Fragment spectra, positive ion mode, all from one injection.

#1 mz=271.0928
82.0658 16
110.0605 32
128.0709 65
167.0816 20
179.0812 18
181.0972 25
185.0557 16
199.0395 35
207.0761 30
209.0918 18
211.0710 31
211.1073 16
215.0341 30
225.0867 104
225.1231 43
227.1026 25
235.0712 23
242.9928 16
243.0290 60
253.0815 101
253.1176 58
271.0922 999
Best ion formula, uncertain: C11H15N2O6+. Retention time: 1.0 min.

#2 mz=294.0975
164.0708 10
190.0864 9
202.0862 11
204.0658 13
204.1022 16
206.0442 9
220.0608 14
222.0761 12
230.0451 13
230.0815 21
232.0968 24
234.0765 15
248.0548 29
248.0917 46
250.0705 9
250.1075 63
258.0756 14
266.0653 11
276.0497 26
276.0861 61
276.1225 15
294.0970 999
C14H16NO6+; most likely C14H15NO6 as [M+H]+. No structure assigned. Retention time: 1.1 min.

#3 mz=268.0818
168.0295 26 C7H6NO4+
176.0705 23 C10H10NO2+
178.0498 25 C9H8NO3+
178.0863 36 C10H12NO2+
180.0655 23 C9H10NO3+
194.0815 28 C10H12NO3+
204.0657 48 C11H10NO3+
206.0813 44 C11H12NO3+
208.0607 44 C10H10NO4+
208.0970 25
222.0395 43
222.0762 120 C11H12NO4+
222.1125 51
224.0917 88 C11H14NO4+
232.0605 32 C12H10NO4+
236.0549 22
240.0500 29
240.0867 38 C11H14NO5+
250.0342 37
250.0708 211
250.1066 62
268.0812 999 C12H14NO6+ precursor
Composition C12H14NO6+; not identified further. Possibly formed in the source. Estimated probability 1.00. Retention time: 1.1 min.

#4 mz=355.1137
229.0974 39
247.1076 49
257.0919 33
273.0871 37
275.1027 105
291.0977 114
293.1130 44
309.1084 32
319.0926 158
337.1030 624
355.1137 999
C15H19N2O8+; most likely C15H18N2O8 as [M+H]+. No structure assigned. Retention time: 1.1 min.

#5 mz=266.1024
176.0708 28 C10H10NO2+
178.0501 20 C9H8NO3+
178.0863 16 C10H12NO2+
192.0656 25 C10H10NO3+
194.0816 16 C10H12NO3+
202.0868 14 C12H12NO2+
204.0655 17 C11H10NO3+
204.1020 23 C12H14NO2+
206.0444 19
206.0814 25 C11H12NO3+
220.0234 25
220.0606 74 C11H10NO4+
220.0968 47 C12H14NO3+
222.0407 15 C10H8NO5+
222.0763 40 C11H12NO4+
222.1129 37 C12H16NO3+
238.0711 34 C11H12NO5+
238.1073 18
248.0175 18
248.0550 71
248.0915 79
266.1020 999 C13H16NO5+ precursor
Composition C13H16NO5+; not identified further. Possibly formed in the source. Estimated probability 1.00. Retention time: 1.1 min.

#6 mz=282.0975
164.0708 26 C9H10NO2+
176.0709 18 C10H10NO2+
182.0814 47 C9H12NO3+
192.0659 32 C10H10NO3+
208.0613 19 C10H10NO4+
210.0763 25 C10H12NO4+
218.0451 26 C11H8NO4+
218.0814 41 C12H12NO3+
220.0610 20 C11H10NO4+
220.0971 25 C12H14NO3+
222.0763 31 C11H12NO4+
236.0554 65 C11H10NO5+
236.0917 66
236.1283 24
238.0713 25 C11H12NO5+
238.1075 50 C12H16NO4+
246.0764 29 C13H12NO4+
254.0663 20 C11H12NO6+
264.0502 51
264.0863 162
264.1207 28
282.0968 999 C13H16NO6+ precursor
C13H16NO6+; most likely C13H15NO6 as [M+H]+. No structure assigned. Estimated probability 0.92. Retention time: 1.2 min.

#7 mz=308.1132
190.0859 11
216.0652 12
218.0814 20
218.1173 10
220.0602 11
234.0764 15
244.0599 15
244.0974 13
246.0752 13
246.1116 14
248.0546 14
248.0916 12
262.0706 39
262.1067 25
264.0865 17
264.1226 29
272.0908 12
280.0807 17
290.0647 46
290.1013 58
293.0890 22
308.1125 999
Best ion formula, uncertain: C15H18NO6+. Retention time: 1.2 min.

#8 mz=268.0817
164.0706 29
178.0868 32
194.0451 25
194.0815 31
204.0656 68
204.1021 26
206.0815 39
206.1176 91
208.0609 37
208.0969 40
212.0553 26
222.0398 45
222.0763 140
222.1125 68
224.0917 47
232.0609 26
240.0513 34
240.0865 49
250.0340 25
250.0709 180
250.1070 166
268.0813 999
Composition C12H14NO6+; not identified further. Possibly formed in the source. Retention time: 1.2 min.

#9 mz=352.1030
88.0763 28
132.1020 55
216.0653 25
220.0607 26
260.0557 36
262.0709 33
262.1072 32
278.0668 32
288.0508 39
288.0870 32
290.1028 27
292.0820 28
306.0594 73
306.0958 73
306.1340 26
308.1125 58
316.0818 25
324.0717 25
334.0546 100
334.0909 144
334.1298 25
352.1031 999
Best ion formula, uncertain: C16H18NO8+. Retention time: 1.2 min.

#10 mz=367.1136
207.0291 32 C10H7O5+
217.0500 26 C12H9O4+
233.0447 32 C12H9O5+
261.0396 28 C13H9O6+
275.0550 28
277.1181 28
303.0496 35
303.0981 56 C15H15N2O5+
303.3297 36
305.0778 25 C14H13N2O6+
305.1138 43 C15H17N2O5+
321.0231 32
321.0597 30
321.1088 73 C15H17N2O6+
323.1226 49
331.0924 51
339.0146 31
349.0539 31
349.0679 37
349.1032 252 C16H17N2O7+
349.1414 32
367.1152 999 C16H19N2O8+ precursor
Best ion formula, uncertain: C16H19N2O8+. Estimated probability 0.57. Retention time: 1.3 min.

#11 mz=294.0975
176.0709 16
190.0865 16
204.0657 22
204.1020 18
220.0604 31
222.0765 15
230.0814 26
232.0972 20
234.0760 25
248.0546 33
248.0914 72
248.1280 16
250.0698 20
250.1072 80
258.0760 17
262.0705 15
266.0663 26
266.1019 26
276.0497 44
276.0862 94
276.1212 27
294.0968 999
C14H16NO6+; most likely C14H15NO6 as [M+H]+. No structure assigned. Retention time: 1.3 min.

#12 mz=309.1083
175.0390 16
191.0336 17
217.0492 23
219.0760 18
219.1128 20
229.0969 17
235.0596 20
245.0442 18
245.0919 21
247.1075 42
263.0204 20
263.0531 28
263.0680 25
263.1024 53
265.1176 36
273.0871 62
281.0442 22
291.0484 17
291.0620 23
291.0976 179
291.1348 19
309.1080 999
Best ion formula, uncertain: C14H17N2O6+. Retention time: 1.3 min.

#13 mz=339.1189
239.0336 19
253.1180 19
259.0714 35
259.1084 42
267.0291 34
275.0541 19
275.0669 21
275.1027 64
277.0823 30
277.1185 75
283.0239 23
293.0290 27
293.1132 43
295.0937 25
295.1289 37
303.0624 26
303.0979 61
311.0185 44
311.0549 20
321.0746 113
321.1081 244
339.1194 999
Best ion formula, uncertain: C15H19N2O7+. Retention time: 1.3 min.

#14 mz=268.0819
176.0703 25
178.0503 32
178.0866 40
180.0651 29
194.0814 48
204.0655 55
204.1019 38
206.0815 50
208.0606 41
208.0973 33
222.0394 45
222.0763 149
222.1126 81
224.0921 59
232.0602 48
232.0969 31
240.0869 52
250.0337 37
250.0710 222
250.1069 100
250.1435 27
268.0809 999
Losses from the precursor: CO to 240.0869, CO2 to 224.0921, CH2O2 to 222.0763, CH2O2 + H2O to 204.0655. Retention time: 1.3 min.

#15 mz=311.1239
239.0345 40
247.1072 24
249.0871 16
249.1239 25 C13H17N2O3+
251.0667 16 C11H11N2O5+
251.1030 15 C12H15N2O4+
255.0289 24
257.0919 20
265.0328 17
265.0495 20
265.0833 24 C12H13N2O5+
265.1181 38
267.0283 18
267.0436 24
267.0977 15 C12H15N2O5+
275.1031 129 C14H15N2O4+
283.0238 52
283.0608 26
293.0776 60
293.1134 293 C14H17N2O5+
303.3381 18
311.1238 999 C14H19N2O6+ precursor
C14H19N2O6+; most likely C14H18N2O6 as [M+H]+. No structure assigned. Estimated probability 0.71. Retention time: 1.4 min.

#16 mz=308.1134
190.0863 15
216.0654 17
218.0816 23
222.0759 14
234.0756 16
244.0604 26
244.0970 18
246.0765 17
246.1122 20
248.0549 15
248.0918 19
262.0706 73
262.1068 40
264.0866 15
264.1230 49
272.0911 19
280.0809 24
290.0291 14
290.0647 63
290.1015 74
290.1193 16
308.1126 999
Best ion formula, uncertain: C15H18NO6+. Retention time: 1.4 min.

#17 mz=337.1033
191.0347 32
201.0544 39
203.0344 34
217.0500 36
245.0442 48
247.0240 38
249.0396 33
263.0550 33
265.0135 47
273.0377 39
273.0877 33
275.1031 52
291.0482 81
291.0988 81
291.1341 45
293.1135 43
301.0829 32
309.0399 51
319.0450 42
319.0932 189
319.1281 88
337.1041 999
Losses from the precursor: H2O to 319.0932, 2 H2O to 301.0829, CH2O2 to 291.0988, CH2O2 + H2O to 273.0877. Retention time: 1.4 min.

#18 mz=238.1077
138.0551 36 C7H8NO2+
148.0756 11 C9H10NO+
149.0603 12 C9H9O2+
152.0707 12 C8H10NO2+
164.0708 30 C9H10NO2+
166.0865 22 C9H12NO2+
174.0551 12 C10H8NO2+
174.0919 13 C11H12NO+
178.0502 26 C9H8NO3+
178.0866 20 C10H12NO2+
182.0452 10 C8H8NO4+
192.0290 11
192.0658 78 C10H10NO3+
192.1021 53 C11H14NO2+
194.0816 21 C10H12NO3+
194.1178 22 C11H16NO2+
210.0399 13
210.0764 26 C10H12NO4+
210.1128 12 C11H16NO3+
220.0608 68
220.0971 112 C12H14NO3+
238.1076 999 C12H16NO4+ precursor
C12H16NO4+; most likely C12H15NO4 as [M+H]+. No structure assigned. Estimated probability 0.81. Retention time: 1.5 min.

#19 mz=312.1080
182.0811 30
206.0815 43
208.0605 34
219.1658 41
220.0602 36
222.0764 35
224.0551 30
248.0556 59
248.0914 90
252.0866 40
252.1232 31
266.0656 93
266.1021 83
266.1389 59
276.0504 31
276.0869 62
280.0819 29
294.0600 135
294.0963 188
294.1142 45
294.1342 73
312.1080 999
Best ion formula, uncertain: C14H18NO7+. Retention time: 1.5 min.

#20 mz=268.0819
168.0659 34 C8H10NO3+
176.0708 32 C10H10NO2+
178.0867 38 C10H12NO2+
180.0660 34 C9H10NO3+
194.0816 41 C10H12NO3+
204.0657 52 C11H10NO3+
204.1020 31
206.0817 45 C11H12NO3+
208.0605 37 C10H10NO4+
208.0965 41
219.2629 29
222.0396 31
222.0763 177 C11H12NO4+
222.1128 91
224.0922 55 C11H14NO4+
232.0606 36 C12H10NO4+
232.0969 31
240.0875 46 C11H14NO5+
250.0341 34
250.0709 183
250.1069 126
268.0815 999 C12H14NO6+ precursor
Composition C12H14NO6+; not identified further. Possibly formed in the source. Estimated probability 1.00. Retention time: 1.5 min.

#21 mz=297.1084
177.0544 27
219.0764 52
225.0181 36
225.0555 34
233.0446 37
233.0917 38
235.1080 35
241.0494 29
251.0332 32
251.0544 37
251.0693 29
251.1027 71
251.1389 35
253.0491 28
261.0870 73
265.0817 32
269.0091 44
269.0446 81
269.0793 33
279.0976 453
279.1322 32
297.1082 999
Best ion formula, uncertain: C13H17N2O6+. Retention time: 1.5 min.

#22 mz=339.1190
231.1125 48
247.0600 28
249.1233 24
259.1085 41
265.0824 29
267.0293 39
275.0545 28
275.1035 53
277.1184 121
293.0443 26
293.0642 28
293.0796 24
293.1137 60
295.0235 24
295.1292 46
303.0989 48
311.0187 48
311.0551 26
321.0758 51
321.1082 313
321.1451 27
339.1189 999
Best ion formula, uncertain: C15H19N2O7+. Retention time: 1.5 min.

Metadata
Instrument: Orbitrap QExactive HF
Preparation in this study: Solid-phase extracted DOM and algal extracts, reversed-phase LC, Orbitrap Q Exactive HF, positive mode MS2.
Material: Suwannee River NOM reference standard
Run type: standard
Project: DOM Interlab-LCMS 2021 - lab15
